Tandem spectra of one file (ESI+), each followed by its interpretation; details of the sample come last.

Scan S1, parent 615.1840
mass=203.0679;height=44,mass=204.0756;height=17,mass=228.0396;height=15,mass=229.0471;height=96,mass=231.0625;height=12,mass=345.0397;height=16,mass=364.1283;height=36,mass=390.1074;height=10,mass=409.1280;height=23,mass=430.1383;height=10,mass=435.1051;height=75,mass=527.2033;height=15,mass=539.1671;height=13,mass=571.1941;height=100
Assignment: Likely formula C32H32O11 ([M+Na]+, ion C32H32NaO11+). (p = 0.73). Elutes at 5.2 min.
Assigned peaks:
  203.0679 = C10H12NaO3+
  204.0756 = C10H13NaO3+•
  228.0396 = C11H9NaO4+•
  229.0471 = C11H10NaO4+
  231.0625 = C11H12NaO4+
  364.1283 = C20H21NaO5+•
  390.1074 = C21H19NaO6+•
  435.1051 = C22H20NaO8+
  527.2033 = C30H32NaO7+
  539.1671 = C30H28NaO8+
  571.1941 = C31H32NaO9+

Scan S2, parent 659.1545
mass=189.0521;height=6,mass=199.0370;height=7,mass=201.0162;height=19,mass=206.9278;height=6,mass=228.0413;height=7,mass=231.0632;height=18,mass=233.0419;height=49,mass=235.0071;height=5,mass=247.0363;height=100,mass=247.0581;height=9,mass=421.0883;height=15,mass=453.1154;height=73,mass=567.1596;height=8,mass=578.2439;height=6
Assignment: Ion formula probably C33H32KO12+. This ion alone may not settle the call. (p = 0.64). Elutes at 5.2 min.
Assigned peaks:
  189.0521 = C6H14KO4+
  199.0370 = C7H12KO4+
  201.0162 = C6H10KO5+
  231.0632 = C8H16KO5+
  233.0419 = C7H14KO6+
  247.0363 = C11H12KO4+
  247.0581 = C8H16KO6+

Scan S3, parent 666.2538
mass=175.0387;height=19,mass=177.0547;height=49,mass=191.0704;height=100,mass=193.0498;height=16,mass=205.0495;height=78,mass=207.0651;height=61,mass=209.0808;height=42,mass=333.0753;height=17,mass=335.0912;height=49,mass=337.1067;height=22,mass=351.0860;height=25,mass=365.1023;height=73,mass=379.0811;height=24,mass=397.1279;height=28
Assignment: Likely formula C35H36O12 ([M+NH4]+, ion C35H40NO12+). (p = 0.71). Elutes at 5.3 min.
Assigned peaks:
  175.0387 = C10H7O3+
  177.0547 = C10H9O3+
  191.0704 = C11H11O3+
  193.0498 = C10H9O4+
  205.0495 = C11H9O4+
  207.0651 = C11H11O4+
  209.0808 = C11H13O4+
  333.0753 = C20H13O5+
  335.0912 = C20H15O5+
  337.1067 = C20H17O5+
  351.0860 = C20H15O6+
  365.1023 = C21H17O6+
  379.0811 = C21H15O7+
  397.1279 = C22H21O7+

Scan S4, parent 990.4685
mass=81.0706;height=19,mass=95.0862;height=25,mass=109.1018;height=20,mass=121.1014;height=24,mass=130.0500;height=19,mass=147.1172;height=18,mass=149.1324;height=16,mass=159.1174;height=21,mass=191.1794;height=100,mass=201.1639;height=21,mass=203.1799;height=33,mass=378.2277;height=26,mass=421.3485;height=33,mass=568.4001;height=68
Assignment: Fragments with one fitting formula: 159.1174 C12H15+, 149.1324 C11H17+, 147.1172 C11H15+, 130.0500 C5H8NO3+, 121.1014 C9H13+, 109.1018 C8H13+, 95.0862 C7H11+, 81.0706 C6H9+. Elutes at 5.3 min.

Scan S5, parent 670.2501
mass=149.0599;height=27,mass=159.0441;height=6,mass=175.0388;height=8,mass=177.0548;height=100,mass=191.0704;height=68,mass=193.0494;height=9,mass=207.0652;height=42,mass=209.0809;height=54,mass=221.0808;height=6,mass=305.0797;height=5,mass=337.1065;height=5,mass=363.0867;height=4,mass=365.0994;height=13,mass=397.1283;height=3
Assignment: Likely formula C34H36O13 ([M+NH4]+, ion C34H40NO13+). (p = 0.88). Elutes at 5.3 min.
Assigned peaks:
  149.0599 = C9H9O2+
  159.0441 = C10H7O2+
  175.0388 = C10H7O3+
  177.0548 = C10H9O3+
  191.0704 = C11H11O3+
  193.0494 = C10H9O4+
  207.0652 = C11H11O4+
  209.0809 = C11H13O4+
  221.0808 = C12H13O4+

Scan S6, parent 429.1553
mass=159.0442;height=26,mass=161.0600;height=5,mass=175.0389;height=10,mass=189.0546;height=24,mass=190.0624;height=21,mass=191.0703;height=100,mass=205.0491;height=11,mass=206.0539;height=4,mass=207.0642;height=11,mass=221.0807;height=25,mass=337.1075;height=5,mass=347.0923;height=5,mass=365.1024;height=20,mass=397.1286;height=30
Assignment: Likely formula C23H24O8 ([M+H]+, ion C23H25O8+). (p = 0.88). Elutes at 5.4 min.
Chance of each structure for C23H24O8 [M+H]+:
  COC(=O)C=Cc1ccc(OCOc2ccc(C=CC(=O)OC)cc2OC)c(OC)c1 (18%)
  COC(=O)C=Cc1cc(OC)c2c(c1)C(C(=O)OC)C(c1ccc(OC)c(OC)c1)O2 (7%)
  none of these (75%)
Assigned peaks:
  159.0442 = C10H7O2+
  161.0600 = C10H9O2+
  175.0389 = C10H7O3+
  189.0546 = C11H9O3+
  190.0624 = C11H10O3+•
  191.0703 = C11H11O3+
  205.0491 = C11H9O4+
  221.0807 = C12H13O4+
  337.1075 = C20H17O5+
  347.0923 = C21H15O5+
  365.1024 = C21H17O6+
  397.1286 = C22H21O7+

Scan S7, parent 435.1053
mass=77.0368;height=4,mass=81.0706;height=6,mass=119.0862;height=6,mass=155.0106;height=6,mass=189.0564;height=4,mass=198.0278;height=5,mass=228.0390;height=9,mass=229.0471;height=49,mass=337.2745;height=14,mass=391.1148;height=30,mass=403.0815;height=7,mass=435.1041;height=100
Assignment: Ion formula probably C22H20NaO8+. (p = 0.73). Elutes at 5.4 min.
Assigned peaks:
  81.0706 = C6H9+
  119.0862 = C9H11+
  228.0390 = C11H9NaO4+•
  229.0471 = C11H10NaO4+
  391.1148 = C21H20NaO6+
  435.1041 = C22H20NaO8+ precursor

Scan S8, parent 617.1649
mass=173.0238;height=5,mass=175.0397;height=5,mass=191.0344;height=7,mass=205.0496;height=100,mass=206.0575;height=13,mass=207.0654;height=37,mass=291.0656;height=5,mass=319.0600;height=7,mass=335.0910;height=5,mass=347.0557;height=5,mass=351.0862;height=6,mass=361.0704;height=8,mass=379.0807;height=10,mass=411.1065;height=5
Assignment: Candidate ion formulas, none certain: C33H29O12+ (90% of fragment height). The first would be C33H28O12 as [M+H]+. If C33H29O12+: peaks explained: 379.0807 C21H15O7+, 361.0704 C21H13O6+, 351.0862 C20H15O6+, 347.0557 C20H11O6+, 335.0910 C20H15O5+, 319.0600 C19H11O5+, 291.0656 C18H11O4+, 207.0654 C11H11O4+, 205.0496 C11H9O4+, 191.0344 C10H7O4+, 175.0397 C10H7O3+. Elutes at 5.5 min.

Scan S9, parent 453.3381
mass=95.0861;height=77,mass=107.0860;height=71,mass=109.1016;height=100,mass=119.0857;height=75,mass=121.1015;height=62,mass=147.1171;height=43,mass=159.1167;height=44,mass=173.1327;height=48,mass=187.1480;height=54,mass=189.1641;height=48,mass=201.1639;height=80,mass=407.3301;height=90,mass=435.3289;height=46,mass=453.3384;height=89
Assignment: Ion formula probably C30H45O3+. This scan alone may not settle the call. (p = 0.87). Elutes at 5.6 min.
Assigned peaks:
  95.0861 = C7H11+
  107.0860 = C8H11+
  109.1016 = C8H13+
  119.0857 = C9H11+
  121.1015 = C9H13+
  147.1171 = C11H15+
  159.1167 = C12H15+
  173.1327 = C13H17+
  187.1480 = C14H19+
  189.1641 = C14H21+
  201.1639 = C15H21+
  453.3384 = C30H45O3+ precursor

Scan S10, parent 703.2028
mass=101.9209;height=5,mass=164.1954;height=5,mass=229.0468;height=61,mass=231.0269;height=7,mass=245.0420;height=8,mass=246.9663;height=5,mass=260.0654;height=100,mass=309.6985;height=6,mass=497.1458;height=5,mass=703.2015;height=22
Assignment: Candidate ion formulas, none certain: C29H39N2O16S+ (80% of fragment height). Elutes at 5.6 min.

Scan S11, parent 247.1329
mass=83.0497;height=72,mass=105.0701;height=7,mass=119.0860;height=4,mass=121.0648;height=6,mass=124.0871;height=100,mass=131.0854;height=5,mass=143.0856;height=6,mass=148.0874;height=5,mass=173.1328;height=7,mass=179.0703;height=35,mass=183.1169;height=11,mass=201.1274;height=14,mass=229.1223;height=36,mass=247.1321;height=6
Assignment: Ion formula C15H19O3+; adduct and structure open. (p = 1.00). Elutes at 5.7 min.
Assigned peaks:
  83.0497 = C5H7O+
  105.0701 = C8H9+
  119.0860 = C9H11+
  121.0648 = C8H9O+
  131.0854 = C10H11+
  143.0856 = C11H11+
  173.1328 = C13H17+
  179.0703 = C10H11O3+
  183.1169 = C14H15+
  201.1274 = C14H17O+
  229.1223 = C15H17O2+
  247.1321 = C15H19O3+ precursor

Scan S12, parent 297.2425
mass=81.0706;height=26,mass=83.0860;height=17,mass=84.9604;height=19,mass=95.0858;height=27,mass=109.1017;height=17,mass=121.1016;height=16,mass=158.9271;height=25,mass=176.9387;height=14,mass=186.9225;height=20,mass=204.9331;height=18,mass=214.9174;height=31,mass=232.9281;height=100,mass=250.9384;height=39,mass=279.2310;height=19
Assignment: Reads as inorganic or metal-containing ion. (p = 0.80). Elutes at 5.8 min.

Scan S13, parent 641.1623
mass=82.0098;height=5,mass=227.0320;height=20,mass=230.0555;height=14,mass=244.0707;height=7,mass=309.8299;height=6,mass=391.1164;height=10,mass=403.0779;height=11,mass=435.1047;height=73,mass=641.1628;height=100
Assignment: Likely formula C33H30O12 ([M+Na]+, ion C33H30NaO12+). (p = 0.88). Elutes at 6.1 min.
Assigned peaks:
  227.0320 = C11H8NaO4+
  230.0555 = C11H11NaO4+•
  391.1164 = C21H20NaO6+
  435.1047 = C22H20NaO8+
  641.1628 = C33H30NaO12+ precursor

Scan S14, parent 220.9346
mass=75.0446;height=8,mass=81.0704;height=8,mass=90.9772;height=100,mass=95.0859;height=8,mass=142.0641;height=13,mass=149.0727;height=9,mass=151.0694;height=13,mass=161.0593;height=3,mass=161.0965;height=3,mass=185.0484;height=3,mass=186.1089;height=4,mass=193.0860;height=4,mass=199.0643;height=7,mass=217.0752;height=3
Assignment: Unassigned. Elutes at 6.2 min.

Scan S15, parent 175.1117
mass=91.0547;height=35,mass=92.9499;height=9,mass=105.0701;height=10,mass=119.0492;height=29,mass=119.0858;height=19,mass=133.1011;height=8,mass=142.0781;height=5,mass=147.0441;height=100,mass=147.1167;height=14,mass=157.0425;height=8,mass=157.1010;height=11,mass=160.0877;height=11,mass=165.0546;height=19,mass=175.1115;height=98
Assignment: Ion formula C12H15O+; adduct and structure open. Elutes at 6.4 min.

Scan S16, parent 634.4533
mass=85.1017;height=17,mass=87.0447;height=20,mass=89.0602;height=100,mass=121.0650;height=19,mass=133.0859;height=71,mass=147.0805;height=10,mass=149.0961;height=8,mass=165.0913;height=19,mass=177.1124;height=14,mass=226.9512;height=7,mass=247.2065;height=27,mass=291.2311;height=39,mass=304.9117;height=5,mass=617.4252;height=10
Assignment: Tentatively Nonoxynol-9, CCCCCCCCCc1ccc(OCCOCCOCCOCCOCCOCCOCCOCCOCCO)cc1 (C33H60O10, [M+NH4]+). Likely class: Phenol ethers. (p = 0.62). Elutes at 6.8 min.
Chance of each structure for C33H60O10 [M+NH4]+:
  Nonoxynol-9, CCCCCCCCCc1ccc(OCCOCCOCCOCCOCCOCCOCCOCCOCCO)cc1 (62%)
  CCC(C)CCC(CC)c1ccc(OCCOCCOCCOCCOCCOCCOCCOCCOCCO)cc1 (6%)
  CCC(C)CC(C)(CC)c1ccc(OCCOCCOCCOCCOCCOCCOCCOCCOCCO)cc1 (5%)
  CCCCCCCCCc1ccccc1OCCOCCOCCOCCOCCOCCOCCOCCOCCO (3%)
  none of these (24%)
Assigned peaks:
  85.1017 = C6H13+
  87.0447 = C4H7O2+
  89.0602 = C4H9O2+
  121.0650 = C8H9O+
  133.0859 = C6H13O3+
  147.0805 = C10H11O+
  149.0961 = C10H13O+
  165.0913 = C10H13O2+
  177.1124 = C8H17O4+
  247.2065 = C17H27O+
  617.4252 = C33H61O10+

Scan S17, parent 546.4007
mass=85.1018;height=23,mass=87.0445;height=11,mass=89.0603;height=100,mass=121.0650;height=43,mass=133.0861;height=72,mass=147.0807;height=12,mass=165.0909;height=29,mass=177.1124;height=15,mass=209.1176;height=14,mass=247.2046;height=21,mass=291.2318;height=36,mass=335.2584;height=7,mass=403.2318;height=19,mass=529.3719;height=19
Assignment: Tentatively CCCCCCCCCc1ccc(OCCOCCOCCOCCOCCOCCOCCO)cc1 or a related isomer (C29H52O8, [M+NH4]+). Likely class: Benzene and substituted derivatives. (p = 0.52). Elutes at 6.9 min.
Chance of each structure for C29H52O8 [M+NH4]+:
  CCCCCCCCCc1ccc(OCCOCCOCCOCCOCCOCCOCCO)cc1 (22%)
  CCCCCCC(C)(C)c1ccc(OCCOCCOCCOCCOCCOCCOCCO)cc1 (18%)
  none of these (60%)
Assigned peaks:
  85.1018 = C6H13+
  87.0445 = C4H7O2+
  121.0650 = C8H9O+
  147.0807 = C10H11O+
  165.0909 = C10H13O2+
  209.1176 = C12H17O3+
  291.2318 = C19H31O2+

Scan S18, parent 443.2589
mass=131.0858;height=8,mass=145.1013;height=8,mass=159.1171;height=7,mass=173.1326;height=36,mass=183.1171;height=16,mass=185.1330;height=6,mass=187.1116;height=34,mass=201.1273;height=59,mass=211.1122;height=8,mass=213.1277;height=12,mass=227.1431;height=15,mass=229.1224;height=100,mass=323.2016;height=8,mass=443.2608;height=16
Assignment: Candidate ion formulas, none certain: C30H35O3+ (97% of fragment height). If C30H35O3+: fragments: 323.2016 C22H27O2+, 229.1224 C15H17O2+, 227.1431 C16H19O+, 213.1277 C15H17O+, 211.1122 C15H15O+, 201.1273 C14H17O+, 187.1116 C13H15O+, 185.1330 C14H17+, 183.1171 C14H15+, 173.1326 C13H17+, 159.1171 C12H15+, 145.1013 C11H13+, 131.0858 C10H11+. Elutes at 7.5 min.

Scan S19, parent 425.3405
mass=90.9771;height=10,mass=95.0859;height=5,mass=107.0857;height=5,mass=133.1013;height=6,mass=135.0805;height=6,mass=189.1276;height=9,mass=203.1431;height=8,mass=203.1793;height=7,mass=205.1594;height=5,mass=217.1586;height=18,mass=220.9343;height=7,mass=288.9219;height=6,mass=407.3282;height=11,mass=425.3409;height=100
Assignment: Ion formula probably C29H45O2+. (p = 0.58). Elutes at 8.1 min.
Chance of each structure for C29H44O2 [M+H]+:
  CC1(C)CCC2=C(C1)C1=CCC3C4(C)CCC(O)C(C)(C)C4CCC3(C)C1(C)CC2=O (8%)
  CC1CC(=O)C2=C(C3=CCC4C5(C)CCC(O)C(C)(C)C5CCC4(C)C3(C)CC2)C1C (7%)
  CC1(C)CCC2=C(C1)C1=CC(=O)C3C4(C)CCC(O)C(C)(C)C4CCC3(C)C1(C)CC2 (5%)
  none of these (80%)
Assigned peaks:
  95.0859 = C7H11+
  107.0857 = C8H11+
  133.1013 = C10H13+
  135.0805 = C9H11O+
  189.1276 = C13H17O+
  203.1431 = C14H19O+
  203.1793 = C15H23+
  205.1594 = C14H21O+
  217.1586 = C15H21O+
  425.3409 = C29H45O2+ precursor

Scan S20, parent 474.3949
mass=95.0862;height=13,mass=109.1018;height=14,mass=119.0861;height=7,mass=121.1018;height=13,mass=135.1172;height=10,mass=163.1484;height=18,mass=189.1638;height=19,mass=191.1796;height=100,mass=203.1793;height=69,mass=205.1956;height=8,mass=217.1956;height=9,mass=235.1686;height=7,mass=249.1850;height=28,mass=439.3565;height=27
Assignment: Tentatively Oleanolic acid, CC1(C)CCC2(C(=O)O)CCC3(C)C(=CCC4C5(C)CCC(O)C(C)(C)C5CCC43C)C2C1 or a related isomer (C30H48O3, [M+NH4]+). Likely class: Prenol lipids. (p = 0.59). Elutes at 8.1 min.
Chance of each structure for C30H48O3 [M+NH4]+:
  Oleanolic acid, CC1(C)CCC2(C(=O)O)CCC3(C)C(=CCC4C5(C)CCC(O)C(C)(C)C5CCC43C)C2C1 (8%)
  Katonic acid, CC1(C(=O)O)CCC2(C)CCC3(C)C(=CCC4C5(C)CCC(O)C(C)(C)C5CCC43C)C2C1 (7%)
  Ursolic acid, CC1CCC2(C(=O)O)CCC3(C)C(=CCC4C5(C)CCC(O)C(C)(C)C5CCC43C)C2C1C (5%)
  none of these (80%)
Assigned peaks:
  95.0862 = C7H11+
  109.1018 = C8H13+
  119.0861 = C9H11+
  121.1018 = C9H13+
  135.1172 = C10H15+
  163.1484 = C12H19+
  189.1638 = C14H21+
  191.1796 = C14H23+
  203.1793 = C15H23+
  205.1956 = C15H25+
  217.1956 = C16H25+
  249.1850 = C16H25O2+
  439.3565 = C30H47O2+

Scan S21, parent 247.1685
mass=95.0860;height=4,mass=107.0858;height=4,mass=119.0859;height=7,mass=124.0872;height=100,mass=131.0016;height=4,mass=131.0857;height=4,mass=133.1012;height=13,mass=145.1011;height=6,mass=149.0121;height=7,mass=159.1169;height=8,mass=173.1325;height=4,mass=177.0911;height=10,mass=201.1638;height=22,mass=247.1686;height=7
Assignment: Ion formula probably C16H23O2+. This scan alone may not settle the call. Elutes at 8.2 min.

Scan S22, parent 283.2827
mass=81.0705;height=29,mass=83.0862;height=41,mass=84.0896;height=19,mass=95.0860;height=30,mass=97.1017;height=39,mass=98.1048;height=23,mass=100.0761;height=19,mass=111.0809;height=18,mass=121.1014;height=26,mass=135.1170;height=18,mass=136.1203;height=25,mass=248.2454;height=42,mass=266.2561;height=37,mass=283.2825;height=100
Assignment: Ion formula C18H36NO+; adduct and structure open. Likely class: Fatty Acyls. The selected precursor is its M+1 isotope peak. (p = 0.98). Elutes at 8.4 min.

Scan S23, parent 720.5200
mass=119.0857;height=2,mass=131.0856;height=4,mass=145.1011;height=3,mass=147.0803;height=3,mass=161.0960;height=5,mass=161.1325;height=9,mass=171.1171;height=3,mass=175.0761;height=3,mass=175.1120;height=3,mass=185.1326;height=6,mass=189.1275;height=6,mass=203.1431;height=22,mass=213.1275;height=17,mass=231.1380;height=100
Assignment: Candidate ion formulas, none certain: C45H70NO6+ (100% of fragment height); C38H75NO9P+ (100% of fragment height). If C45H70NO6+: fragment formulas: 231.1380 C15H19O2+, 213.1275 C15H17O+, 203.1431 C14H19O+, 189.1275 C13H17O+, 185.1326 C14H17+, 161.1325 C12H17+, 161.0960 C11H13O+, 131.0856 C10H11+. Elutes at 9.3 min.

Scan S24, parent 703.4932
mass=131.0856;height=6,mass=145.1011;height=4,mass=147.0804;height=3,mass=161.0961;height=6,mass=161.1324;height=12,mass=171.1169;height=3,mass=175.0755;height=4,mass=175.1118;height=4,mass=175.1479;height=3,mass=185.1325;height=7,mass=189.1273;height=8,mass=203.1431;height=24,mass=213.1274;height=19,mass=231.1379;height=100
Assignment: Candidate ion formulas, none certain: C45H67O6+ (100% of fragment height). The first would be C45H66O6 as [M+H]+. If C45H67O6+: peaks explained: 231.1379 C15H19O2+, 213.1274 C15H17O+, 203.1431 C14H19O+, 189.1273 C13H17O+, 185.1325 C14H17+, 175.0755 C11H11O2+, 161.1324 C12H17+, 161.0961 C11H13O+, 145.1011 C11H13+, 131.0856 C10H11+. Elutes at 9.5 min.

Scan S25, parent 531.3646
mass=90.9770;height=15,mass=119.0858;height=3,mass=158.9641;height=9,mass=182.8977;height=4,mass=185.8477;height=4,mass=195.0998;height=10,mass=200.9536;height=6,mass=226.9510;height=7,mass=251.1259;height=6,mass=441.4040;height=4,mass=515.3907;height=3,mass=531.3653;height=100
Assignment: Ion formula C30H52NaO6+; adduct and structure open. Elutes at 9.8 min.

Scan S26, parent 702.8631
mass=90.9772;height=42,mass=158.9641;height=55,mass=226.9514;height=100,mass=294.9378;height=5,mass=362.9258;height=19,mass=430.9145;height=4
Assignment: Candidate ion formulas, none certain: C16H10NaO24P2S+ (100% of fragment height). Elutes at 9.9 min.

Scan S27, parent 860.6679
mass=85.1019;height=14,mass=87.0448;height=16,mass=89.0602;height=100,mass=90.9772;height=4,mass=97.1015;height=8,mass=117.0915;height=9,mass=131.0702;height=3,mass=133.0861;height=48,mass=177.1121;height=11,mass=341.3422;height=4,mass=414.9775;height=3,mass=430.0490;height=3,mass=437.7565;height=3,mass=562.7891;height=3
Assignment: Tentatively CCCCCCCCCCCCCCCCCCOCCOCCOCCOCCOCCOCCOCCOCCOCCOCCOCCOCCOCCO or a related isomer (C44H90O14, [M+NH4]+). Likely class: Organooxygen compounds. (p = 0.60). Elutes at 10.7 min.
Chance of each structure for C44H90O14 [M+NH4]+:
  CCCCCCCCCCCCCCCCCCOCCOCCOCCOCCOCCOCCOCCOCCOCCOCCOCCOCCOCCO (60%)
  none of these (40%)
Assigned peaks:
  85.1019 = C6H13+
  87.0448 = C4H7O2+
  89.0602 = C4H9O2+
  97.1015 = C7H13+
  117.0915 = C6H13O2+
  133.0861 = C6H13O3+
  177.1121 = C8H17O4+

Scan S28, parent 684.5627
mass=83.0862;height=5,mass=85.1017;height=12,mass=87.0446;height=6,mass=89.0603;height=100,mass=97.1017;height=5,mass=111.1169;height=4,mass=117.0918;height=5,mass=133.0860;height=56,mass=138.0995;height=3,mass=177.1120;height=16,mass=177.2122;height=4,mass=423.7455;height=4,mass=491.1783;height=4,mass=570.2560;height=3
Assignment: Likely CCCCCCCCCCCCCCCCCCOCCOCCOCCOCCOCCOCCOCCOCCOCCO or a close isomer (C36H74O10, [M+NH4]+). Likely class: Organooxygen compounds. (p = 0.72). Elutes at 10.8 min.
Chance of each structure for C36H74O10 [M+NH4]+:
  CCCCCCCCCCCCCCCCCCOCCOCCOCCOCCOCCOCCOCCOCCOCCO (72%)
  none of these (28%)
Assigned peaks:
  83.0862 = C6H11+
  85.1017 = C6H13+
  87.0446 = C4H7O2+
  97.1017 = C7H13+
  117.0918 = C6H13O2+

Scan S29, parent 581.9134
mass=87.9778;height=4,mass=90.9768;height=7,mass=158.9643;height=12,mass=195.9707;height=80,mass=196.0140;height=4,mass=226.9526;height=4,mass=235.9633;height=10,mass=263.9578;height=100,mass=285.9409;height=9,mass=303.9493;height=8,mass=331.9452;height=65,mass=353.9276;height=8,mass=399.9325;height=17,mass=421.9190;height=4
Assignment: Reads as inorganic or metal-containing ion. (p = 0.80). Elutes at 12.7 min.

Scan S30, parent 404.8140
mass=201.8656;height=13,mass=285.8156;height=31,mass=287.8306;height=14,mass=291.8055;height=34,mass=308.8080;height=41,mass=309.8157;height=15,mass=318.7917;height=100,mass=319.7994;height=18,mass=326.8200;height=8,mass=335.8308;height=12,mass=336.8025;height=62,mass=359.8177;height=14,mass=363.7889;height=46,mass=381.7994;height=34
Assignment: Reads as inorganic or metal-containing ion. (p = 0.80). Elutes at 14.2 min.

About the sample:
Sample origin: Stachytarpheta cayennensis
MS platform: Q Exactive
Sample: extract: methanol-water (4:1); method: C18 reverse phase, positive mode, Q Exactive; material: plant; latitude and longitude as deposited: 21.63 N, 158.04 W
Project: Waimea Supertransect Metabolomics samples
